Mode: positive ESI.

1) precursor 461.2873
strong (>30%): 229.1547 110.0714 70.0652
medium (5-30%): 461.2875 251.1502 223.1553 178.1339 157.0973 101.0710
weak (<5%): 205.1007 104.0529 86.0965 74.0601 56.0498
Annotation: Tentative composition C23H37N6O4+. This ion alone may not settle the call. Estimated probability 0.81. RT = 4.1 min.
Assigned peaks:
- 461.2875 C23H37N6O4+ (precursor)
- 251.1502 C12H19N4O2+
- 229.1547 C11H21N2O3+
- 223.1553 C11H19N4O+
- 205.1007 C16H13+
- 178.1339 C10H16N3+
- 157.0973 C7H13N2O2+
- 110.0714 C5H8N3+
- 101.0710 C4H9N2O+
- 74.0601 C3H8NO+
- 70.0652 C4H8N+
- 56.0498 C3H6N+

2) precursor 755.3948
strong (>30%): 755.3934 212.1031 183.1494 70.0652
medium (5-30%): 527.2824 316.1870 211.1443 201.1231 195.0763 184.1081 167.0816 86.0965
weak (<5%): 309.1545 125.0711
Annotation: C33H55N8O12+; most likely C33H54N8O12 as [M+H]+. No structure assigned. Estimated probability 0.83. RT = 4.1 min.
Assigned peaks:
- 755.3934 C33H55N8O12+ (precursor)
- 212.1031 C9H14N3O3+
- 211.1443 C11H19N2O2+
- 201.1231 C9H17N2O3+
- 195.0763 C9H11N2O3+
- 184.1081 C8H14N3O2+
- 183.1494 C10H19N2O+
- 167.0816 C8H11N2O2+
- 86.0965 C5H12N+
- 70.0652 C4H8N+

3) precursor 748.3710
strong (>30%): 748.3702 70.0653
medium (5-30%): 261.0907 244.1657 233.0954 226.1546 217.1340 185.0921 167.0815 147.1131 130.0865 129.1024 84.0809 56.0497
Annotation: [M+H]+ of C35H53N7O9S; probably CSCCC(NC(=O)C(N)CCC(=O)O)C(=O)N1CCCC1C(=O)NC(Cc1ccccc1)C(=O)N1CCCC1C(=O)NC(CCCCN)C(=O)O or a near isomer. Likely class: Polypeptides. Estimated probability 0.78. RT = 3.9 min.
Candidates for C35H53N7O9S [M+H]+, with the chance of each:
- CSCCC(NC(=O)C(N)CCC(=O)O)C(=O)N1CCCC1C(=O)NC(Cc1ccccc1)C(=O)N1CCCC1C(=O)NC(CCCCN)C(=O)O (0.78)
- none of these (0.22)
Assigned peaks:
- 748.3702 C35H54N7O9S+ (precursor)
- 244.1657 C11H22N3O3+
- 226.1546 C11H20N3O2+
- 217.1340 C13H17N2O+
- 185.0921 C8H13N2O3+
- 167.0815 C8H11N2O2+
- 147.1131 C6H15N2O2+
- 130.0865 C6H12NO2+
- 129.1024 C6H13N2O+
- 84.0809 C5H10N+
- 70.0653 C4H8N+
- 56.0497 C3H6N+

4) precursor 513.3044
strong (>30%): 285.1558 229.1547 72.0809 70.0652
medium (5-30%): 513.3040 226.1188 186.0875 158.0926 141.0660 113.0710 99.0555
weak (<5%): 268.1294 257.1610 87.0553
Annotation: Tentative composition C23H41N6O7+. Estimated probability 0.59. RT = 4.0 min.
Assigned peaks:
- 513.3040 C23H41N6O7+ (precursor)
- 285.1558 C12H21N4O4+
- 229.1547 C11H21N2O3+
- 226.1188 C10H16N3O3+
- 186.0875 C7H12N3O3+
- 158.0926 C6H12N3O2+
- 141.0660 C6H9N2O2+
- 113.0710 C5H9N2O+
- 99.0555 C4H7N2O+
- 87.0553 C3H7N2O+
- 72.0809 C4H10N+
- 70.0652 C4H8N+

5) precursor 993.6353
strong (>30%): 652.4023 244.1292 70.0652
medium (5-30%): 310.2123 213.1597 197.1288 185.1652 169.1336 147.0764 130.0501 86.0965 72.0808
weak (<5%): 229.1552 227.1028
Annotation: Low-mass fragments fit 169.1336 C9H17N2O+, 147.0764 C5H11N2O3+, 130.0501 C5H8NO3+, 86.0965 C5H12N+, 72.0808 C4H10N+, 70.0652 C4H8N+. Commonly read as 70.0652 (proline immonium), though other structures fit. RT = 4.1 min

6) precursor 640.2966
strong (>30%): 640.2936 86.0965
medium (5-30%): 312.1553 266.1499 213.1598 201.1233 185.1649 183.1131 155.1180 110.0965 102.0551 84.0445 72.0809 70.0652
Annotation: C25H47N5O12P+; most likely C25H46N5O12P as [M+H]+. No structure assigned. Estimated probability 0.72. RT = 3.9 min.
Assigned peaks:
- 640.2936 C25H47N5O12P+ (precursor)
- 312.1553 C14H22N3O5+
- 266.1499 C13H20N3O3+
- 213.1598 C11H21N2O2+
- 201.1233 C9H17N2O3+
- 185.1649 C10H21N2O+
- 183.1131 C9H15N2O2+
- 155.1180 C8H15N2O+
- 110.0965 C7H12N+
- 102.0551 C4H8NO2+
- 86.0965 C5H12N+
- 84.0445 C4H6NO+
- 72.0809 C4H10N+
- 70.0652 C4H8N+

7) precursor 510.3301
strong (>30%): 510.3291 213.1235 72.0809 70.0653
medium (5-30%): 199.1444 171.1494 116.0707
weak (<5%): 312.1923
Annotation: [M+H]+ of C25H43N5O6; probably CC(C)C(N)C(=O)NC(C(=O)NC(C(=O)N1CCCC1C(=O)N1CCCC1C(=O)O)C(C)C)C(C)C or a near isomer. Estimated probability 0.80. RT = 3.9 min.
Candidates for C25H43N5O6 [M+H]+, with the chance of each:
- CC(C)C(N)C(=O)NC(C(=O)NC(C(=O)N1CCCC1C(=O)N1CCCC1C(=O)O)C(C)C)C(C)C (0.80)
- none of these (0.20)
Assigned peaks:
- 510.3291 C25H44N5O6+ (precursor)
- 312.1923 C15H26N3O4+
- 213.1235 C10H17N2O3+
- 199.1444 C10H19N2O2+
- 171.1494 C9H19N2O+
- 116.0707 C5H10NO2+
- 72.0809 C4H10N+
- 70.0653 C4H8N+

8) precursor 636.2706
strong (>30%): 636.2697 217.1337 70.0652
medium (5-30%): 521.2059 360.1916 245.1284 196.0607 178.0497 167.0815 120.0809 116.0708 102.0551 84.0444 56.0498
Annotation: C29H42N5O9S+; most likely C29H41N5O9S as [M+H]+. No structure assigned. Estimated probability 0.88. RT = 4.0 min.
Candidates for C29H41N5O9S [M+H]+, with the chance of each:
- CS(=O)CCC(NC(=O)C(N)CCC(=O)O)C(=O)N1CCCC1C(=O)NC(Cc1ccccc1)C(=O)N1CCCC1C(=O)O (in silico) (0.15)
- none of these (0.85)
Assigned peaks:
- 636.2697 C29H42N5O9S+ (precursor)
- 245.1284 C14H17N2O2+
- 217.1337 C13H17N2O+
- 196.0607 C9H10NO4+
- 178.0497 C9H8NO3+
- 167.0815 C8H11N2O2+
- 120.0809 C8H10N+
- 116.0708 C5H10NO2+
- 102.0551 C4H8NO2+
- 84.0444 C4H6NO+
- 70.0652 C4H8N+
- 56.0498 C3H6N+

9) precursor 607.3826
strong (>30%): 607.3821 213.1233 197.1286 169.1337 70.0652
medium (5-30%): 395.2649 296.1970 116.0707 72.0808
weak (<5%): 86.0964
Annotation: Tentatively CC(C)C(NC(=O)C1CCCN1)C(=O)NC(C(=O)NC(C(=O)N1CCCC1C(=O)N1CCCC1C(=O)O)C(C)C)C(C)C or a related isomer (C30H50N6O7, [M+H]+). Estimated probability 0.61. RT = 4.1 min.
Candidates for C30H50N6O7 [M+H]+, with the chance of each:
- CC(C)C(NC(=O)C1CCCN1)C(=O)NC(C(=O)NC(C(=O)N1CCCC1C(=O)N1CCCC1C(=O)O)C(C)C)C(C)C (0.61)
- none of these (0.39)
Assigned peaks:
- 607.3821 C30H51N6O7+ (precursor)
- 395.2649 C20H35N4O4+
- 296.1970 C15H26N3O3+
- 213.1233 C10H17N2O3+
- 197.1286 C10H17N2O2+
- 169.1337 C9H17N2O+
- 116.0707 C5H10NO2+
- 72.0808 C4H10N+
- 70.0652 C4H8N+

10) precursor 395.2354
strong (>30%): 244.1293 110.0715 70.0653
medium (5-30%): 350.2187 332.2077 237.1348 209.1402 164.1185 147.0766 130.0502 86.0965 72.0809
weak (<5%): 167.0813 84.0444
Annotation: Low-mass fragments fit 147.0766 C5H11N2O3+, 130.0502 C5H8NO3+, 86.0965 C5H12N+, 72.0809 C4H10N+, 70.0653 C4H8N+. Commonly read as 70.0653 (proline immonium), though other structures fit. RT = 3.9 min

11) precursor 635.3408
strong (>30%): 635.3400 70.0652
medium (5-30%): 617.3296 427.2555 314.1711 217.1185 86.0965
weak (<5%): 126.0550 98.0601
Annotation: C30H47N6O9+; most likely C30H46N6O9 as [M+H]+. No structure assigned. Estimated probability 0.78. RT = 4.1 min.
Candidates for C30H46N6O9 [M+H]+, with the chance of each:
- CC(C)CC(NC(=O)C1CCCN1C(=O)C1CCC(=O)N1)C(=O)N1CCCC1C(=O)N1CCCC1C(=O)NC(C(=O)O)C(C)O (in silico) (0.12)
- none of these (0.88)
Assigned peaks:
- 635.3400 C30H47N6O9+ (precursor)
- 617.3296 C30H45N6O8+ (H2O lost)
- 427.2555 C20H35N4O6+
- 314.1711 C14H24N3O5+
- 217.1185 C9H17N2O4+
- 86.0965 C5H12N+
- 70.0652 C4H8N+

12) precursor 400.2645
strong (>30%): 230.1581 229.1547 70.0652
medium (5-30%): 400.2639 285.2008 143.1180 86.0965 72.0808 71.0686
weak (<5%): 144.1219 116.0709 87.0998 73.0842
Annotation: Tentative composition C19H35N4O5+. The selected precursor is its M+1 isotope peak. Estimated probability 0.54. RT = 4.0 min

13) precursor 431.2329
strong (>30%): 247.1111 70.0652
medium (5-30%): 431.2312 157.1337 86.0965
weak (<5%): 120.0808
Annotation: Tentatively CSCCC(NC(=O)C1CCCN1C(=O)C(CC(C)C)NC(=O)C(C)N)C(=O)O or a related isomer (C19H34N4O5S, [M+H]+). Estimated probability 0.52. RT = 4.0 min.
Candidates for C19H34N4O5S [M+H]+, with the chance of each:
- CCC(C)C(NC(=O)C(C)N)C(=O)N1CCCC1C(=O)NC(CCSC)C(=O)O (0.26)
- CSCCC(NC(=O)C1CCCN1C(=O)C(CC(C)C)NC(=O)C(C)N)C(=O)O (0.16)
- none of these (0.58)
Assigned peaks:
- 431.2312 C19H35N4O5S+ (precursor)
- 247.1111 C10H19N2O3S+
- 157.1337 C8H17N2O+
- 86.0965 C5H12N+
- 70.0652 C4H8N+

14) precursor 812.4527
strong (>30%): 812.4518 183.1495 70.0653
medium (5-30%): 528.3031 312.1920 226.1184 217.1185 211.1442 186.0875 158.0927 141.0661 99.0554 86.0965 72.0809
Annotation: Tentative composition C36H62N9O12+. Estimated probability 0.74. RT = 3.9 min.
Assigned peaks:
- 812.4518 C36H62N9O12+ (precursor)
- 226.1184 C10H16N3O3+
- 217.1185 C9H17N2O4+
- 211.1442 C11H19N2O2+
- 186.0875 C7H12N3O3+
- 183.1495 C10H19N2O+
- 158.0927 C6H12N3O2+
- 141.0661 C6H9N2O2+
- 99.0554 C4H7N2O+
- 86.0965 C5H12N+
- 72.0809 C4H10N+
- 70.0653 C4H8N+

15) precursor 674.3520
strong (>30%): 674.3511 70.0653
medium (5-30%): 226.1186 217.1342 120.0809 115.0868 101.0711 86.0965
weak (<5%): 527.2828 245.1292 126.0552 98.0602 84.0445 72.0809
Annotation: Tentatively CC(C)C(NC(=O)C(CO)NC(=O)C(CCC(N)=O)NC(=O)C1CCCN1C(=O)C1CCCN1C(=O)C(N)Cc1ccccc1)C(=O)O or a related isomer (C32H47N7O9, [M+H]+). Estimated probability 0.70. RT = 3.9 min.
Candidates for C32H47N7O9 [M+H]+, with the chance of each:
- CC(C)C(NC(=O)C(CO)NC(=O)C(CCC(N)=O)NC(=O)C1CCCN1C(=O)C1CCCN1C(=O)C(N)Cc1ccccc1)C(=O)O (0.70)
- none of these (0.30)
Assigned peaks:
- 674.3511 C32H48N7O9+ (precursor)
- 226.1186 C10H16N3O3+
- 217.1342 C13H17N2O+
- 120.0809 C8H10N+
- 115.0868 C5H11N2O+
- 101.0711 C4H9N2O+
- 98.0602 C5H8NO+
- 86.0965 C5H12N+
- 84.0445 C4H6NO+
- 70.0653 C4H8N+

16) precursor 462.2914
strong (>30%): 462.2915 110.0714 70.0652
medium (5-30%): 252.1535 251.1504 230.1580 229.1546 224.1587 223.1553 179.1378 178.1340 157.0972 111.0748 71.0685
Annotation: Low-mass fragments fit 157.0972 C7H13N2O2+, 110.0714 C5H8N3+, 70.0652 C4H8N+. Commonly read as 110.0714 (histidine immonium), 70.0652 (proline immonium), though other structures fit. RT = 4.1 min

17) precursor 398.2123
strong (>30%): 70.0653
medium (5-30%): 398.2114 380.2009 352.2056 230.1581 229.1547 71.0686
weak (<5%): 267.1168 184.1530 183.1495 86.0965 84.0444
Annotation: C18H29N4O6+; most likely C18H28N4O6 as [M+H]+. No structure assigned. The selected precursor is its M+1 isotope peak. Estimated probability 0.81. RT = 3.9 min

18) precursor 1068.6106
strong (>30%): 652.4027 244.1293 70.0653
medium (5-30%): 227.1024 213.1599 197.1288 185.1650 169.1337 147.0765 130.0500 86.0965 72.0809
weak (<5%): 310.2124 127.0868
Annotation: Low-mass fragments fit 169.1337 C9H17N2O+, 147.0765 C5H11N2O3+, 130.0500 C5H8NO3+, 86.0965 C5H12N+, 72.0809 C4H10N+, 70.0653 C4H8N+. Commonly read as 70.0653 (proline immonium), though other structures fit. RT = 4.0 min

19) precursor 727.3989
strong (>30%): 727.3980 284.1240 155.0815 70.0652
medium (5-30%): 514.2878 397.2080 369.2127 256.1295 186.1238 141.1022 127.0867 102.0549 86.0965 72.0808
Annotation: Tentative composition C32H55N8O11+. Estimated probability 0.64. RT = 4.1 min.
Assigned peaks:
- 727.3980 C32H55N8O11+ (precursor)
- 514.2878 C23H40N5O8+
- 284.1240 C12H18N3O5+
- 186.1238 C8H16N3O2+
- 155.0815 C7H11N2O2+
- 141.1022 C7H13N2O+
- 127.0867 C6H11N2O+
- 102.0549 C4H8NO2+
- 86.0965 C5H12N+
- 72.0808 C4H10N+
- 70.0652 C4H8N+

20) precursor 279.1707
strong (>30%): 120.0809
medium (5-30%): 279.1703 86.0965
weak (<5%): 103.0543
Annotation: Tentatively H-Phe-Leu-OH, CC(C)CC(NC(=O)C(N)Cc1ccccc1)C(=O)O or a related isomer (C15H22N2O3, [M+H]+). Estimated probability 0.55. RT = 4.1 min.
Assigned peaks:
- 279.1703 C15H23N2O3+ (precursor)
- 120.0809 C8H10N+
- 86.0965 C5H12N+

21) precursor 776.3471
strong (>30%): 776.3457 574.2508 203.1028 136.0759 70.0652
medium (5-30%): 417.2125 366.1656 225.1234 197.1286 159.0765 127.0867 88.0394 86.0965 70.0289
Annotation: C35H50N7O13+; most likely C35H49N7O13 as [M+H]+. No structure assigned. Estimated probability 0.88. RT = 4.0 min.
Candidates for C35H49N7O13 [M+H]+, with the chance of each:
- CC(C)CC(NC(=O)C1CCC(=O)N1)C(=O)NC(CC(=O)O)C(=O)NC(C)C(=O)NC(Cc1ccc(O)cc1)C(=O)N1CCCC1C(=O)NC(CO)C(=O)O (in silico) (0.13)
- CCC(C)C(NC(=O)C1CCC(=O)N1)C(=O)NC(CC(=O)O)C(=O)NC(C)C(=O)NC(Cc1ccc(O)cc1)C(=O)N1CCCC1C(=O)NC(CO)C(=O)O (in silico) (0.05)
- none of these (0.82)
Assigned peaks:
- 776.3457 C35H50N7O13+ (precursor)
- 366.1656 C17H24N3O6+
- 225.1234 C11H17N2O3+
- 203.1028 C8H15N2O4+
- 197.1286 C10H17N2O2+
- 159.0765 C6H11N2O3+
- 136.0759 C8H10NO+
- 127.0867 C6H11N2O+
- 88.0394 C3H6NO2+
- 86.0965 C5H12N+
- 70.0652 C4H8N+
- 70.0289 C3H4NO+

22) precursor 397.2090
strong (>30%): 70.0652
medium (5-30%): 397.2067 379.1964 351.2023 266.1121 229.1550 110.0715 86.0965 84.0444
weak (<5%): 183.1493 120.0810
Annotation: C18H29N4O6+; most likely C18H28N4O6 as [M+H]+. No structure assigned. Estimated probability 0.88. RT = 4.0 min.
Candidates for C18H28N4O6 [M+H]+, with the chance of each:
- CCC(C)C(NC(=O)C1CCCN1C(=O)CNC(=O)C1CCC(=O)N1)C(=O)O (in silico) (0.11)
- CC(C)CC(NC(=O)C1CCCN1C(=O)CNC(=O)C1CCC(=O)N1)C(=O)O (in silico) (0.03)
- none of these (0.86)
Assigned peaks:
- 397.2067 C18H29N4O6+ (precursor)
- 379.1964 C18H27N4O5+ (H2O lost)
- 351.2023 C17H27N4O4+ (CH2O2 lost)
- 229.1550 C11H21N2O3+
- 183.1493 C10H19N2O+
- 110.0715 C5H8N3+
- 86.0965 C5H12N+
- 84.0444 C4H6NO+
- 70.0652 C4H8N+

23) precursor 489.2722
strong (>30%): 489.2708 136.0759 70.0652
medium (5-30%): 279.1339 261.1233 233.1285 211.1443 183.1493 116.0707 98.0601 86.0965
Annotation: Tentatively CC(C)CC(N)C(=O)N1CCCC1C(=O)NC(Cc1ccc(O)cc1)C(=O)N1CCCC1C(=O)O or a related isomer (C25H36N4O6, [M+H]+). Estimated probability 0.67. RT = 4.0 min.
Candidates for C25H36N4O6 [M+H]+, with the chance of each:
- CC(C)CC(N)C(=O)N1CCCC1C(=O)NC(Cc1ccc(O)cc1)C(=O)N1CCCC1C(=O)O (0.67)
- CCC(C)C(N)C(=O)N1CCCC1C(=O)NC(Cc1ccc(O)cc1)C(=O)N1CCCC1C(=O)O (in silico) (0.04)
- none of these (0.29)
Assigned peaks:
- 489.2708 C25H37N4O6+ (precursor)
- 279.1339 C14H19N2O4+
- 261.1233 C14H17N2O3+
- 233.1285 C13H17N2O2+
- 211.1443 C11H19N2O2+
- 183.1493 C10H19N2O+
- 136.0759 C8H10NO+
- 116.0707 C5H10NO2+
- 98.0601 C5H8NO+
- 86.0965 C5H12N+
- 70.0652 C4H8N+

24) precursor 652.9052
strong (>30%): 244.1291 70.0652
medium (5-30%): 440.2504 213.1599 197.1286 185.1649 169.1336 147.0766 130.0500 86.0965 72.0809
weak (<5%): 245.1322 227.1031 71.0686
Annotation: Low-mass fragments fit 147.0766 C5H11N2O3+, 130.0500 C5H8NO3+, 86.0965 C5H12N+, 72.0809 C4H10N+, 70.0652 C4H8N+. Commonly read as 70.0652 (proline immonium), though other structures fit. RT = 4.0 min

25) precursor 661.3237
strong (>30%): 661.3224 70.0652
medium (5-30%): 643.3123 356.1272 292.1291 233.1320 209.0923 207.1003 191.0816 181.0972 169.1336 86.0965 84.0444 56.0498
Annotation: Mass differences fit H2O to 643.3123. Low-mass fragments fit 86.0965 C5H12N+, 84.0444 C4H6NO+, 70.0652 C4H8N+, 56.0498 C3H6N+. Commonly read as 86.0965 (leucine or isoleucine immonium), 70.0652 (proline immonium), though other structures fit. Ranked ion formulas (unconfirmed): C36H45N4O8+, score 0.14. RT = 4.0 min

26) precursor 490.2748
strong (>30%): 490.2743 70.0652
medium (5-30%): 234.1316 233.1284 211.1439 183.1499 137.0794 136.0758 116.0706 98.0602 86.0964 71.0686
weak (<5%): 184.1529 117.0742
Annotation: Tentatively CC(C)CC(N)C(=O)N1CCCC1C(=O)NC(Cc1ccc(O)cc1)C(=O)N1CCCC1C(=O)O or a related isomer (C25H36N4O6, [M+H]+). Likely class: Polypeptides. The selected precursor is its M+1 isotope peak. Estimated probability 0.61. RT = 4.1 min

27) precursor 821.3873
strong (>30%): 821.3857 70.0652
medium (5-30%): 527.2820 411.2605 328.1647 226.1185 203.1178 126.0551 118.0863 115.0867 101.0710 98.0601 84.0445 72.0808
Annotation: Tentative composition C37H57N8O11S+. Estimated probability 0.59. RT = 4.0 min.
Assigned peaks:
- 821.3857 C37H57N8O11S+ (precursor)
- 226.1185 C10H16N3O3+
- 203.1178 C12H15N2O+
- 126.0551 C6H8NO2+
- 118.0863 C5H12NO2+
- 115.0867 C5H11N2O+
- 101.0710 C4H9N2O+
- 98.0601 C5H8NO+
- 84.0445 C4H6NO+
- 72.0808 C4H10N+
- 70.0652 C4H8N+

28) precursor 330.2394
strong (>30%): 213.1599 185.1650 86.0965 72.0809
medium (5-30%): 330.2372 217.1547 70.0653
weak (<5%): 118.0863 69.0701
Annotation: C16H32N3O4+; most likely C16H31N3O4 as [M+H]+. No structure assigned. Estimated probability 0.99. RT = 3.9 min.
Candidates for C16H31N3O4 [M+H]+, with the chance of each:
- Leu-Val-Val, CC(C)CC(N)C(=O)NC(C(=O)NC(C(=O)O)C(C)C)C(C)C (0.11)
- Ile-Val-Val, CCC(C)C(N)C(=O)NC(C(=O)NC(C(=O)O)C(C)C)C(C)C (0.05)
- Val-Ile-Val, CCC(C)C(NC(=O)C(N)C(C)C)C(=O)NC(C(=O)O)C(C)C (0.05)
- Val-Leu-Val, CC(C)CC(NC(=O)C(N)C(C)C)C(=O)NC(C(=O)O)C(C)C (0.03)
- none of these (0.76)
Assigned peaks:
- 330.2372 C16H32N3O4+ (precursor)
- 217.1547 C10H21N2O3+
- 213.1599 C11H21N2O2+
- 185.1650 C10H21N2O+
- 86.0965 C5H12N+
- 72.0809 C4H10N+
- 70.0653 C4H8N+
- 69.0701 C5H9+

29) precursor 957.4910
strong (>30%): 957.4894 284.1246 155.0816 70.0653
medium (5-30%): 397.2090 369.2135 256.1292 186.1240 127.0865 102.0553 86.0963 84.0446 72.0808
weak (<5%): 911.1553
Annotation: Tentative composition C41H69N10O16+. Estimated probability 0.69. RT = 4.0 min.
Assigned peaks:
- 957.4894 C41H69N10O16+ (precursor)
- 256.1292 C11H18N3O4+
- 186.1240 C8H16N3O2+
- 155.0816 C7H11N2O2+
- 127.0865 C6H11N2O+
- 102.0553 C4H8NO2+
- 86.0963 C5H12N+
- 84.0446 C4H6NO+
- 72.0808 C4H10N+
- 70.0653 C4H8N+

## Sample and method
Sample origin: Pseudomonas aeruginosa
MS platform: Q Exactive
Material: culture
Health: cystic fibrosis clinical isolate
Extract: ethyl acetate then methanol
Medium: Lysogeny Broth (LB)
Strain: isolate VVP68
Data set: P aeruginosa specialized metabolome
